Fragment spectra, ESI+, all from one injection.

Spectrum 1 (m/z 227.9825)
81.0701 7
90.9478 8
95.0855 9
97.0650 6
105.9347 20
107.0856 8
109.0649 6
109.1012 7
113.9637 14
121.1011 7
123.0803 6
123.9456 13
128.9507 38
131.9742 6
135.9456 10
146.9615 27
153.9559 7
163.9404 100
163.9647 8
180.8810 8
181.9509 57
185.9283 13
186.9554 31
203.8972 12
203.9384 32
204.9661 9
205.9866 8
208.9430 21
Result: Reads as inorganic or metal-containing ion. RT = 699 s

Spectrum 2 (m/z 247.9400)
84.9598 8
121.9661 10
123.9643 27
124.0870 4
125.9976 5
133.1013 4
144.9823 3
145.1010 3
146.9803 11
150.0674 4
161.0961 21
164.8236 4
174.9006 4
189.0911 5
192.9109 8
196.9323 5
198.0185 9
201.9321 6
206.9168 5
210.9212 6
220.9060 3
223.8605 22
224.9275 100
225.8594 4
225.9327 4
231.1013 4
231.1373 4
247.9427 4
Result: Reads as inorganic or metal-containing ion. RT = 698 s

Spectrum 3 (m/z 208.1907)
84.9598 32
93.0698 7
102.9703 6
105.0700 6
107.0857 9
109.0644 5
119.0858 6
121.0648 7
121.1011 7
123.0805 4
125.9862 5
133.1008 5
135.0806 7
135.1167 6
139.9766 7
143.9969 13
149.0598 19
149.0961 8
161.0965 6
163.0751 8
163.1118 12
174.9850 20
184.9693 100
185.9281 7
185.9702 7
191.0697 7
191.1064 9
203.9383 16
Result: Tentative composition C10H26NO3+. The call may need more than this one scan. Some main peaks are unassigned, so the spectrum may be mixed. RT = 698 s

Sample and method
MS platform: Q Exactive
Sample metadata: run type: blank
Data set: ONR RatStudy
MassIVE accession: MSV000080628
